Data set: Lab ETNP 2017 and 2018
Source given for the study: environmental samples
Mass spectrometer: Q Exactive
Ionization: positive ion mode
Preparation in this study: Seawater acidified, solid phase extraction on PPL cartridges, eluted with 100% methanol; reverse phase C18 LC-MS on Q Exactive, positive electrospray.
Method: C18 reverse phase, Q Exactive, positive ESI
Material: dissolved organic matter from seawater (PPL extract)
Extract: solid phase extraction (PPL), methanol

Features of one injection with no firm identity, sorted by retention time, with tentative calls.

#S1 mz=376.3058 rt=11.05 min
81.070 7 C6H9+
83.086 7 C6H11+
85.065 5 C5H9O+
85.101 7 C6H13+
87.044 6 C4H7O2+
89.060 7
93.070 5 C7H9+
95.086 18 C7H11+
97.101 5 C7H13+
99.044 20 C5H7O2+
103.075 7 C5H11O2+
107.070 6 C4H11O3+
107.086 7 C8H11+
109.101 13 C8H13+
111.081 6 C7H11O+
117.055 100 C5H9O3+
119.070 6 C5H11O3+
121.101 8
123.117 6
125.096 6 C8H13O+
135.117 6 C10H15+
143.071 12 C7H11O3+
153.128 5 C10H17O+
169.122 5 C10H17O2+
177.164 6 C13H21+
179.092 26 C7H15O5+
269.211 5
333.264 6 C18H37O5+ (C2H5N lost)
Annotation?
Best ion formula, uncertain: C20H42NO5+. Confidence 0.56.

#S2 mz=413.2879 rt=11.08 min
81.070 34 C6H9+
83.086 28 C6H11+
93.070 11 C7H9+
95.086 64 C7H11+
97.101 21 C7H13+
107.086 26 C8H11+
109.065 12 C7H9O+
109.101 100 C8H13+
111.081 12 C7H11O+
111.117 18 C8H15+
113.060 14 C6H9O2+
119.086 13 C9H11+
121.101 32
123.081 23
123.117 54
125.096 15 C8H13O+
129.091 12 C7H13O2+
133.101 14
135.117 23 C10H15+
137.133 24 C10H17+
147.117 13 C11H15+
149.133 24 C11H17+
151.148 22 C11H19+
161.133 13 C12H17+
335.297 12
345.279 26
363.289 11
413.286 42 C21H42NaO6+ precursor
Best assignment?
Best ion formula, uncertain: C21H42NaO6+. Another ion of the same compound would help confirm this. Confidence 0.70.

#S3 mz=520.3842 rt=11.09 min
79.054 5 C6H7+
81.070 4 C6H9+
85.101 3
89.060 13
95.086 6 C7H11+
97.065 79 C6H9O+
99.044 8 C5H7O2+
101.060 13 C5H9O2+
107.070 3
109.065 10 C7H9O+
109.101 3
111.044 8 C6H7O2+
111.081 4 C7H11O+
113.060 8 C6H9O2+
115.075 100 C6H11O2+
121.101 3
123.080 14
125.060 23 C7H9O2+
133.086 5
135.044 3
143.070 7 C7H11O3+
163.112 5 C11H15O+
165.091 9 C10H13O2+
169.086 8 C9H13O3+
181.122 6 C11H17O2+
199.096 4 C10H15O4+
243.122 3
393.321 4 C21H45O6+
What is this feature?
Best ion formula, uncertain: C27H54NO8+. Another ion of the same compound would help confirm this. Confidence 0.67.

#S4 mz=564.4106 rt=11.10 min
81.070 20 C6H9+
85.065 13 C5H9O+
89.060 28 C4H9O2+
93.070 13 C7H9+
95.086 22 C7H11+
97.065 100 C6H9O+
99.044 27 C5H7O2+
101.060 30 C5H9O2+
107.086 15 C8H11+
109.065 18 C7H9O+
109.101 25 C8H13+
111.081 15 C7H11O+
113.060 41 C6H9O2+
115.075 95 C6H11O2+
121.101 29
123.080 36
123.117 15
125.060 28 C7H9O2+
135.117 14 C10H15+
137.096 13
139.075 32 C8H11O2+
145.101 18 C11H13+
151.097 15 C6H15O4+
163.112 39 C11H15O+
165.091 13 C10H13O2+
181.122 19 C11H17O2+
207.138 22 C13H19O2+
349.294 16 C19H41O5+
Identity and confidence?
Best ion formula, uncertain: C29H58NO9+. Another ion of the same compound would help confirm this. Confidence 0.77.

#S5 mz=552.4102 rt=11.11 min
81.034 9 C5H5O+
83.049 9 C5H7O+
83.086 9 C6H11+
85.029 9 C4H5O2+
85.065 20 C5H9O+
85.101 22 C6H13+
87.044 48 C4H7O2+
89.060 91 C4H9O2+
93.070 9 C7H9+
95.049 8 C6H7O+
95.086 18 C7H11+
97.065 83 C6H9O+
99.044 93 C5H7O2+
101.060 100 C5H9O2+
107.086 9 C8H11+
109.065 10 C7H9O+
109.101 13 C8H13+
111.080 19 C7H11O+
113.060 58 C6H9O2+
121.101 21
123.080 83
131.070 38 C6H11O3+
133.086 26
137.096 9
139.075 10 C8H11O2+
141.091 9 C8H13O2+
151.097 84 C6H15O4+
305.269 64 C17H37O4+
Best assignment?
Best ion formula, uncertain: C28H58NO9+. This spectrum alone may not be enough to confirm it. Confidence 0.57.

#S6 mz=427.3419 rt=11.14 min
81.070 41 C6H9+
83.086 28 C6H11+
93.070 14 C7H9+
95.085 66 C7H11+
97.065 13 C6H9O+
97.101 22 C7H13+
107.086 40 C8H11+
109.101 100 C8H13+
111.080 20 C7H11O+
111.117 15 C8H15+
113.060 15 C6H9O2+
119.086 19 C9H11+
121.101 43
123.081 40
123.117 58
125.096 14 C8H13O+
133.101 14
135.117 23 C10H15+
137.097 24
137.132 31 C10H17+
139.112 17 C9H15O+
147.117 19 C11H15+
149.132 26 C11H17+
151.148 18 C11H19+
155.107 14 C9H15O2+
163.148 18 C12H19+
359.293 24
377.305 15 C24H41O3+ (CH6O2 lost)
What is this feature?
Likely formula C25H46O5 ([M+H]+, ion C25H47O5+). Confidence 0.87.

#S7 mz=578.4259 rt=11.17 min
79.055 5 C6H7+
81.070 5 C6H9+
85.065 18 C5H9O+
87.044 15 C4H7O2+
89.060 14 C4H9O2+
93.070 7 C7H9+
95.049 5 C6H7O+
95.085 8 C7H11+
97.065 32 C6H9O+
99.044 100 C5H7O2+
101.060 12 C5H9O2+
107.085 7 C8H11+
109.065 12 C7H9O+
109.101 5 C8H13+
111.081 19 C7H11O+
113.060 86 C6H9O2+
115.075 14 C6H11O2+
123.081 16
125.096 7 C8H13O+
133.086 6
137.096 10
139.075 7 C8H11O2+
141.055 13 C7H9O3+
153.091 9 C9H13O2+
155.071 13 C8H11O3+
195.122 7 C8H19O5+
349.296 10 C19H41O5+
578.430 7 C28H61NNaO9+ precursor
What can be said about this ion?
Best ion formula, uncertain: C28H61NNaO9+. Another ion of the same compound would help confirm this. Confidence 0.61.

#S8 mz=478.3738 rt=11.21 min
79.054 2
83.049 1
85.101 1
87.044 2
89.060 5
95.086 2
97.065 30 C6H9O+
99.044 100 C5H7O2+
101.060 12 C5H9O2+
109.101 1
115.076 11 C6H11O2+
123.080 2
125.060 1
133.086 1
139.076 1
151.097 5 C6H15O4+
157.086 22 C8H13O3+
201.112 2
229.144 1
305.269 3
What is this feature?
Best ion formula, uncertain: C25H52NO7+. Another ion of the same compound would help confirm this. Confidence 0.82.

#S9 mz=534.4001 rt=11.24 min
81.070 4 C6H9+
85.065 12 C5H9O+
87.044 8 C4H7O2+
89.060 11
93.070 5 C7H9+
95.049 6 C6H7O+
95.086 10 C7H11+
97.065 16 C6H9O+
99.044 80 C5H7O2+
101.060 11 C5H9O2+
107.085 4
109.065 11 C7H9O+
109.101 7 C8H13+
111.080 17 C7H11O+
113.060 100 C6H9O2+
115.076 5 C6H11O2+
119.086 4
121.101 4
123.080 8
137.096 7
139.076 6 C8H11O2+
141.055 10 C7H9O3+
151.097 10 C6H15O4+
153.091 8 C9H13O2+
155.070 7 C8H11O3+
169.086 10 C9H13O3+
177.127 5 C12H17O+
305.269 5 C17H37O4+
Best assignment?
Best ion formula, uncertain: C28H56NO8+. Confidence 0.53.

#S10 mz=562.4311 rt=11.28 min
81.070 17 C6H9+
83.049 10 C5H7O+
85.065 9 C5H9O+
89.060 11
93.070 10 C7H9+
95.049 8 C6H7O+
95.086 35 C7H11+
97.065 51 C6H9O+
99.044 36 C5H7O2+
99.080 100 C6H11O+
101.060 35 C5H9O2+
107.085 11 C8H11+
109.065 17 C7H9O+
109.101 12 C8H13+
111.044 9 C6H7O2+
111.080 16 C7H11O+
113.060 26 C6H9O2+
115.076 19 C6H11O2+
121.101 20
123.080 53
123.117 8
125.060 19 C7H9O2+
127.075 12 C7H11O2+
139.075 10 C8H11O2+
139.112 14 C9H15O+
141.091 32 C8H13O2+
143.070 13 C7H11O3+
241.144 8 C13H21O4+
Best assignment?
Best ion formula, uncertain: C30H60NO8+. Another ion of the same compound would help confirm this. Confidence 0.86.

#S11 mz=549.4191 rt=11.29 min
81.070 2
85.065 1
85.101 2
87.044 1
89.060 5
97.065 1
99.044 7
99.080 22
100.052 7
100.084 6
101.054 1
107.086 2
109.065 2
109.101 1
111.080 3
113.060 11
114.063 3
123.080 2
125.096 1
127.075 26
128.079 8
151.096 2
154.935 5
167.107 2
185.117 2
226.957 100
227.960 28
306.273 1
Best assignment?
Small ions: 127.075 C7H11O2+, 113.060 C6H9O2+, 99.080 C6H11O+, 99.044 C5H7O2+, 89.060 C4H9O2+. No confident formula. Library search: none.

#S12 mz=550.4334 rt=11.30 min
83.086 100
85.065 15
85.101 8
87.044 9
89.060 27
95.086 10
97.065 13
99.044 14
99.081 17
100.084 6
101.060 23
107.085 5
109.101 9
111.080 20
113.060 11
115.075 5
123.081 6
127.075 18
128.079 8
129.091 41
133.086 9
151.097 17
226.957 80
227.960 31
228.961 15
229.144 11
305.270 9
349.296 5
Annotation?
Small ions: 151.097 C6H15O4+, 129.091 C7H13O2+, 127.075 C7H11O2+, 115.075 C6H11O2+, 113.060 C6H9O2+, 111.080 C7H11O+, 109.101 C8H13+, 107.085 C8H11+, 101.060 C5H9O2+, 99.081 C6H11O+, 99.044 C5H7O2+, 97.065 C6H9O+, 95.086 C7H11+, 89.060 C4H9O2+, 87.044 C4H7O2+, 85.101 C6H13+, 85.065 C5H9O+, 83.086 C6H11+. Possible markers: 89.060 (polyethylene glycol unit). No confident formula. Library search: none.

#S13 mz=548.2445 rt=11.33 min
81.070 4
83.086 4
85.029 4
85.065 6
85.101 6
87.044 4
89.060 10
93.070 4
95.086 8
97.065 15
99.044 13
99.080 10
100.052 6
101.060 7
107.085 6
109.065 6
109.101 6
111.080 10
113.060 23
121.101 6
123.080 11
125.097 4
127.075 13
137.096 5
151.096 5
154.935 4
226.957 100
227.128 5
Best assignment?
Small ions: 127.075 C7H11O2+, 113.060 C6H9O2+, 111.080 C7H11O+, 109.101 C8H13+, 109.065 C7H9O+, 107.085 C8H11+, 101.060 C5H9O2+, 99.080 C6H11O+, 99.044 C5H7O2+, 97.065 C6H9O+, 95.086 C7H11+, 89.060 C4H9O2+, 85.101 C6H13+, 85.065 C5H9O+. No confident formula. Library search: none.

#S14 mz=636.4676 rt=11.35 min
79.054 8 C6H7+
81.070 5 C6H9+
83.086 3
87.044 13 C4H7O2+
89.060 7 C4H9O2+
93.070 4
95.049 7 C6H7O+
95.085 8 C7H11+
97.065 34 C6H9O+
98.036 4
99.044 14 C5H7O2+
99.081 3
101.060 18 C5H9O2+
107.085 5 C8H11+
109.065 3
109.101 5 C8H13+
111.081 16 C7H11O+
113.060 100 C6H9O2+
115.075 3
121.101 3
123.080 6
123.117 2
133.086 4
139.075 2
195.123 3
235.169 4
349.295 8 C19H41O5+
636.465 5 C33H66NO10+ precursor
Annotation?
Likely formula C33H62O10 ([M+NH4]+, ion C33H66NO10+). Confidence 0.84.

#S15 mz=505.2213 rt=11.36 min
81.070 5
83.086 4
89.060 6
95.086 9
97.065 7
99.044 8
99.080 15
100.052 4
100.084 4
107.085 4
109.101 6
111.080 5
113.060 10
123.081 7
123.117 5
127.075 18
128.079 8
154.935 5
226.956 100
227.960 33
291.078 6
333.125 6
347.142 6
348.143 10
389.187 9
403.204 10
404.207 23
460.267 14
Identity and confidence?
Small ions: 127.075 C7H11O2+, 113.060 C6H9O2+, 109.101 C8H13+, 99.080 C6H11O+, 99.044 C5H7O2+, 97.065 C6H9O+, 95.086 C7H11+, 89.060 C4H9O2+. No confident formula. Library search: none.

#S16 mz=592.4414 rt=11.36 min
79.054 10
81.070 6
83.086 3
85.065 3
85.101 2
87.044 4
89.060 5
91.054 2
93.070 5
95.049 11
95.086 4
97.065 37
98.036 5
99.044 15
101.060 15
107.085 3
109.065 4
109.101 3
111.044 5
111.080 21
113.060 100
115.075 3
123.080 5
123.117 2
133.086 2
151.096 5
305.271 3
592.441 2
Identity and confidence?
Ranked ion formulas (unconfirmed): C31H62NO9+ 0.82. If C31H62NO9+: fragments: 151.096 C6H15O4+, 113.060 C6H9O2+, 111.080 C7H11O+, 111.044 C6H7O2+, 101.060 C5H9O2+, 99.044 C5H7O2+, 97.065 C6H9O+, 95.086 C7H11+, 95.049 C6H7O+, 93.070 C7H9+, 87.044 C4H7O2+, 81.070 C6H9+, 79.054 C6H7+. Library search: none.

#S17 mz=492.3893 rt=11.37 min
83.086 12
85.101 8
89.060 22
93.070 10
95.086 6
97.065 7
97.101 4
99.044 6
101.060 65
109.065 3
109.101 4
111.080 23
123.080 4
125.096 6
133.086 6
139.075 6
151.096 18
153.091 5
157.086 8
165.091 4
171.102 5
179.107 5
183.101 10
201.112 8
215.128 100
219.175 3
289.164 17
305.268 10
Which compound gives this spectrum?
Ranked ion formulas (unconfirmed): C26H54NO7+ 0.64. If right, neutral C26H50O7, [M+NH4]+. If C26H54NO7+: fragments: 215.128 C11H19O4+, 201.112 C10H17O4+, 183.101 C10H15O3+, 179.107 C11H15O2+, 171.102 C9H15O3+, 157.086 C8H13O3+, 153.091 C9H13O2+, 151.096 C6H15O4+, 139.075 C8H11O2+, 125.096 C8H13O+, 111.080 C7H11O+, 101.060 C5H9O2+, 99.044 C5H7O2+, 97.065 C6H9O+, 95.086 C7H11+, 93.070 C7H9+, 85.101 C6H13+, 83.086 C6H11+. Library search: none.

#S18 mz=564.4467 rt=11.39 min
81.070 8 C6H9+
83.086 36 C6H11+
85.065 17 C5H9O+
87.044 30 C4H7O2+
89.060 21
95.086 11 C7H11+
97.065 12 C6H9O+
97.101 28 C7H13+
99.044 11 C5H7O2+
99.080 100 C6H11O+
101.060 50 C5H9O2+
107.086 6 C8H11+
109.065 6 C7H9O+
109.101 5 C8H13+
111.080 8 C7H11O+
113.060 6 C6H9O2+
121.101 6
123.081 6
123.117 6
125.096 13 C8H13O+
133.086 8
139.112 9 C9H15O+
143.107 8 C8H15O2+
149.096 6 C10H13O+
151.096 9 C6H15O4+
195.122 7 C8H19O5+
305.269 6 C17H37O4+
349.296 10 C19H41O5+
Annotation?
Best ion formula, uncertain: C30H62NO8+. Confidence 0.57.

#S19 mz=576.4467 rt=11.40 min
81.070 29 C6H9+
83.086 22 C6H11+
85.065 51 C5H9O+
89.060 23
93.070 25 C7H9+
95.049 15 C6H7O+
95.086 65 C7H11+
97.065 36 C6H9O+
99.044 43 C5H7O2+
99.080 17 C6H11O+
101.060 20 C5H9O2+
107.086 20 C8H11+
109.065 14 C7H9O+
109.101 85 C8H13+
111.080 38 C7H11O+
113.060 71 C6H9O2+
113.096 26 C7H13O+
119.085 17 C9H11+
121.101 23
123.080 28
125.096 15 C8H13O+
133.101 14
135.117 15 C10H15+
137.096 100
141.091 19 C8H13O2+
153.091 79 C9H13O2+
155.107 67 C9H15O2+
211.132 21 C12H19O3+
Best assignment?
Likely formula C31H58O8 ([M+NH4]+, ion C31H62NO8+). This scan alone may not settle the call. Confidence 0.89.
